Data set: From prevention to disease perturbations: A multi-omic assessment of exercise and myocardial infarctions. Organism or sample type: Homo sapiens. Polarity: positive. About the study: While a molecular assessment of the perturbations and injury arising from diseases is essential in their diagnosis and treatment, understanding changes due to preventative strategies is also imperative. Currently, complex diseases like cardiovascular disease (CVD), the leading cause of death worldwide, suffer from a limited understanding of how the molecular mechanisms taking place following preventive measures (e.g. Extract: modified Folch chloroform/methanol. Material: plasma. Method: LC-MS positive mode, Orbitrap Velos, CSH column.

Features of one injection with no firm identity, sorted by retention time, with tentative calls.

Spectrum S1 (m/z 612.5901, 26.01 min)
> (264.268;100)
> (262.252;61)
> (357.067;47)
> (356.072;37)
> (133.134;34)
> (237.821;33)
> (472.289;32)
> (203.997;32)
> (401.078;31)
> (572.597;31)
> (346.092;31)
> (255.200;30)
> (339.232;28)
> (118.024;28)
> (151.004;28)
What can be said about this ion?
Ion formula probably C38H78NO4+.

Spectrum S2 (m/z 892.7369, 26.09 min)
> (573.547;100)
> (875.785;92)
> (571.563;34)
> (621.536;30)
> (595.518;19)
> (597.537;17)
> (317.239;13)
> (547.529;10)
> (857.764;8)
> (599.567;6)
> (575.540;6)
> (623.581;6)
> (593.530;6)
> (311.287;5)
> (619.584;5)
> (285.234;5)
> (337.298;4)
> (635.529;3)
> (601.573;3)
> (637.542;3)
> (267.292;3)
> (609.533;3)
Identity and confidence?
Ion formula probably C57H98NO6+.
Annotated peaks: m/z 571.563 C36H75O4+ | m/z 573.547 C38H71NO2+• | m/z 575.540 C38H71O3+ | m/z 593.530 C41H69O2+ | m/z 597.537 C44H69+

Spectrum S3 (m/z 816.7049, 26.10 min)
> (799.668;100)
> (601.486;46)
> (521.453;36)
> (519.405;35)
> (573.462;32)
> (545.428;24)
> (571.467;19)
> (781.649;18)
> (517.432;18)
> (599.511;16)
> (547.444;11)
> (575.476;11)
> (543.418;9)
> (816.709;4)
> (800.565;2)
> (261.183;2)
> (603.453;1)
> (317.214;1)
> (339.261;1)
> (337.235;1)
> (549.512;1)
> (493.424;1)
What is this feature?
Composition C51H94NO6+; not identified further.

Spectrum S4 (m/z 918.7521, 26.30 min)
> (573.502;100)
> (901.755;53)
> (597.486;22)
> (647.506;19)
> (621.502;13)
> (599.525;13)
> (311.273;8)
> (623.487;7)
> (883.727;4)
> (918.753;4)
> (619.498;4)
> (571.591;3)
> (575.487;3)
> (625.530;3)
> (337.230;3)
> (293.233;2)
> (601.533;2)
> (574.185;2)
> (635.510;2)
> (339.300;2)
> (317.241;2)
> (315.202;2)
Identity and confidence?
Composition C59H100NO6+; not identified further. Likely class: Glycerolipids. A better scan would help confirm this.
Annotated peaks: m/z 311.273 C23H35+ | m/z 573.502 C41H65O+ | m/z 597.486 C39H65O4+ | m/z 599.525 C36H71O6+ | m/z 901.755 C59H99NO5+• | m/z 918.753 C59H100NO6+ (precursor)

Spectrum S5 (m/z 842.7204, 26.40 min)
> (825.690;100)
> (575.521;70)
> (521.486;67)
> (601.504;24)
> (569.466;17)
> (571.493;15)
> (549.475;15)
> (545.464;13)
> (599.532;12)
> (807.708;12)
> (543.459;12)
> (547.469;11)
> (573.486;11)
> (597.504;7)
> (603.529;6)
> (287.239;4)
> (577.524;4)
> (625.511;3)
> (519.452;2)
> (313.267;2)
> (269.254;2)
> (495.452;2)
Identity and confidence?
Composition C53H96NO6+; not identified further.

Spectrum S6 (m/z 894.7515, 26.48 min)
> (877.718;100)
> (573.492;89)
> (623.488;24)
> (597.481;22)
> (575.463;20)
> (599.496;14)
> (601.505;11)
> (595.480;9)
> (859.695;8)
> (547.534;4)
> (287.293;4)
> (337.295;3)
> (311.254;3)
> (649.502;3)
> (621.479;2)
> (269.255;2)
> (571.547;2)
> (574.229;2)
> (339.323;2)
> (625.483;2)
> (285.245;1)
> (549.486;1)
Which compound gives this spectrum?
Composition C57H100NO6+; not identified further.

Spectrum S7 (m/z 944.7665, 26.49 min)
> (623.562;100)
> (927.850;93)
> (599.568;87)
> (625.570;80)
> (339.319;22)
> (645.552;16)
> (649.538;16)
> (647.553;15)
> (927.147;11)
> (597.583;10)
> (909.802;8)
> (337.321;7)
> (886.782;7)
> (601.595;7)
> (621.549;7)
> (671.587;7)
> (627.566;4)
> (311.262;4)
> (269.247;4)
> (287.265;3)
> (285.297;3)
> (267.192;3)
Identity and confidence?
Likely formula C61H98O6 ([M+NH4]+, ion C61H102NO6+).

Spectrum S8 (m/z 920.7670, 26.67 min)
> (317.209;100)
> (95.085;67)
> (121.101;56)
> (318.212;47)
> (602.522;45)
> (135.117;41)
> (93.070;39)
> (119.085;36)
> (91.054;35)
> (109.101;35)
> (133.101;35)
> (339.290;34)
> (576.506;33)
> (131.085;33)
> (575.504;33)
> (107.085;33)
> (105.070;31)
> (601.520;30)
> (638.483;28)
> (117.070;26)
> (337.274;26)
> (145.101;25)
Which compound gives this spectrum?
Composition C59H102NO6+; not identified further. Likely class: Glycerolipids.
Annotated peaks: m/z 91.054 C7H7+ | m/z 93.070 C7H9+ | m/z 95.085 C7H11+ | m/z 105.070 C8H9+ | m/z 107.085 C8H11+ | m/z 109.101 C8H13+ | m/z 117.070 C9H9+ | m/z 119.085 C9H11+ | m/z 121.101 C9H13+ | m/z 131.085 C10H11+ | m/z 133.101 C10H13+ | m/z 135.117 C10H15+ | m/z 145.101 C11H13+ | m/z 337.274 C21H37O3+ | m/z 339.290 C21H39O3+ | m/z 575.504 C37H67O4+ | m/z 601.520 C39H69O4+

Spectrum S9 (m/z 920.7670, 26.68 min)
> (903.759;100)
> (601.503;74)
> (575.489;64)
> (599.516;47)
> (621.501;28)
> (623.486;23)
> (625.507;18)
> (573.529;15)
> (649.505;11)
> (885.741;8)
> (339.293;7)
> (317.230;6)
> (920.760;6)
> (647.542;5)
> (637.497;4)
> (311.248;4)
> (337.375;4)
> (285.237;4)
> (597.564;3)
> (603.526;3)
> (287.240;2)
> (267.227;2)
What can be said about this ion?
Ion formula probably C59H102NO6+.
Annotated peaks: m/z 575.489 C36H65NO4+• | m/z 599.516 C43H67O+ | m/z 601.503 C38H67NO4+• | m/z 625.507 C40H67NO4+• | m/z 647.542 C44H71O3+ | m/z 649.505 C42H67NO4+• | m/z 920.760 C59H102NO6+ (precursor)

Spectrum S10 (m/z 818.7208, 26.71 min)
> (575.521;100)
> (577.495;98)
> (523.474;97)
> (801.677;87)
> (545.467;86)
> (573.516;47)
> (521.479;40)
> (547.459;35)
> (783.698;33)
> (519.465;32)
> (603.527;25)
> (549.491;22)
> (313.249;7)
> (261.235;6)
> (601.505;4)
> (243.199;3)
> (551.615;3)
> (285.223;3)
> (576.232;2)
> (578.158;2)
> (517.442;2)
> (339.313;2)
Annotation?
Ion formula probably C51H96NO6+.

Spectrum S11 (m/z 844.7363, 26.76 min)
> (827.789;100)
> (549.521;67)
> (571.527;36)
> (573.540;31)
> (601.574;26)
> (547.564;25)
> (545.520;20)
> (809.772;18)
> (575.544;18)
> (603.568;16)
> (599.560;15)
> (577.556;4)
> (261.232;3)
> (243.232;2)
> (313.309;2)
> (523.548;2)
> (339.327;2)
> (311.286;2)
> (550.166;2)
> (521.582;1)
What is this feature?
Ion formula probably C53H98NO6+. A better scan would help confirm this.

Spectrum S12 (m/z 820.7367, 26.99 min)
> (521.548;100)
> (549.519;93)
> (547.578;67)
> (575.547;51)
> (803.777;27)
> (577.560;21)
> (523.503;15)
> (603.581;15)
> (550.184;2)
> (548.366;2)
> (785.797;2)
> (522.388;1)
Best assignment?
Ion formula probably C51H98NO6+.

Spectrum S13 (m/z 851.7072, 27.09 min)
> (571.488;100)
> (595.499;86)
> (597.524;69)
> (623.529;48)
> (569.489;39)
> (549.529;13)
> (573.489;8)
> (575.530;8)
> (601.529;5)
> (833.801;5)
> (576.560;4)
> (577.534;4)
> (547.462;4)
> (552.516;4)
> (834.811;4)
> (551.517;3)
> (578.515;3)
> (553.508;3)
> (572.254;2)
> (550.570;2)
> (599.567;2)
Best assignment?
Composition C53H96NaO6+; not identified further. A better scan would help confirm this.

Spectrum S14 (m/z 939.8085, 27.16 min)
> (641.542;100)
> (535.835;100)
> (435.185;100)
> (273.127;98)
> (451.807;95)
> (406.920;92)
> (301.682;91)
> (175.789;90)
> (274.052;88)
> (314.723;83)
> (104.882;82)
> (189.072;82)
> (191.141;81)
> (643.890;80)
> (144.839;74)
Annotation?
Ion formula probably C59H107N2O6+. Another ion of the same compound would help confirm this.

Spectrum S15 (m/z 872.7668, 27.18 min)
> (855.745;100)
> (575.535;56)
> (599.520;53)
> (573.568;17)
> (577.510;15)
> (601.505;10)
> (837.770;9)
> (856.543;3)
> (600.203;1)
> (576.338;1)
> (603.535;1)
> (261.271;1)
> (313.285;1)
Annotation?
Ion formula probably C55H102NO6+.

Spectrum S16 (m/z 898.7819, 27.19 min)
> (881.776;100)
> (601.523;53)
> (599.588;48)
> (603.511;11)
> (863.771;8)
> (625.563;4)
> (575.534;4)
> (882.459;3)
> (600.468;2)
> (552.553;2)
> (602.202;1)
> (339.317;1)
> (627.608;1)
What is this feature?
Ion formula probably C57H104NO6+.

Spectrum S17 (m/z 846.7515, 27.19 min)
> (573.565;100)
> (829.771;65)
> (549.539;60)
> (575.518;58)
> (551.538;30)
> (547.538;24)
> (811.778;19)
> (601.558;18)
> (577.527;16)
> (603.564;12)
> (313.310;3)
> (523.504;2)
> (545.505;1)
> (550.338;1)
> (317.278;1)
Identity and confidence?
Ion formula probably C53H100NO6+. A better scan would help confirm this. Much of the strong signal is not assigned to this ion.

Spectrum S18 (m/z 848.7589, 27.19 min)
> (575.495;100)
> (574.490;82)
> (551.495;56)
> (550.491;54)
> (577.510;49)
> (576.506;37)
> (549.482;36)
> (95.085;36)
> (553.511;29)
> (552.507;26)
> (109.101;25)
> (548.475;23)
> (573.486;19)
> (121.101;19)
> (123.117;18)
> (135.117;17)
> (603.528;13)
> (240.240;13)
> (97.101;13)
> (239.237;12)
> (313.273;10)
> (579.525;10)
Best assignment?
Ion formula probably C53H100NO6+. What was isolated is the M+2 isotope of that ion.

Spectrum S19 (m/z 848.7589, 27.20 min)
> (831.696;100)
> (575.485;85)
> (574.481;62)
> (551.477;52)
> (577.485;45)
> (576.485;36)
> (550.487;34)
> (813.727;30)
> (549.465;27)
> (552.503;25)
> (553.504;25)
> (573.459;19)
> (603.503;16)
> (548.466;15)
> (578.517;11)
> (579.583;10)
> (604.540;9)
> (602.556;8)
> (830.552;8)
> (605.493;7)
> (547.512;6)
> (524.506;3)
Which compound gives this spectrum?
Composition C53H100NO6+; not identified further. What was isolated is the M+2 isotope of that ion.

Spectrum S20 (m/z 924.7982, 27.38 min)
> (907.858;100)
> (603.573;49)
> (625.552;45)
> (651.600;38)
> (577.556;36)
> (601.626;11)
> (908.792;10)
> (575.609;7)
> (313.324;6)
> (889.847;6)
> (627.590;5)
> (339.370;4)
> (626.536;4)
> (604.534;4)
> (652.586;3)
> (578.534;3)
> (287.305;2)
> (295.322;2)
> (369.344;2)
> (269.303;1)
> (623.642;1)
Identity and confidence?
Ion formula probably C59H106NO6+.

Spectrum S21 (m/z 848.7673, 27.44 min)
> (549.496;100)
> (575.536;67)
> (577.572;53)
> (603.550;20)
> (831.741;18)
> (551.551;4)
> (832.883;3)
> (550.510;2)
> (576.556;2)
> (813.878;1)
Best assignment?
Ion formula probably C53H102NO6+.

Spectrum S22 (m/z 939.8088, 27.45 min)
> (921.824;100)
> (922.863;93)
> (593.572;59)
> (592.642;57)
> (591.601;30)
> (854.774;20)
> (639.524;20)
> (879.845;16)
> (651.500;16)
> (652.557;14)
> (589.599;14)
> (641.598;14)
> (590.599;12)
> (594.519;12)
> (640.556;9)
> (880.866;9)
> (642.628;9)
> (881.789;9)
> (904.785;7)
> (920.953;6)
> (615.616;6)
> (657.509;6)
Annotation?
Ion formula probably C59H107N2O6+. Another ion of the same compound would help confirm this.
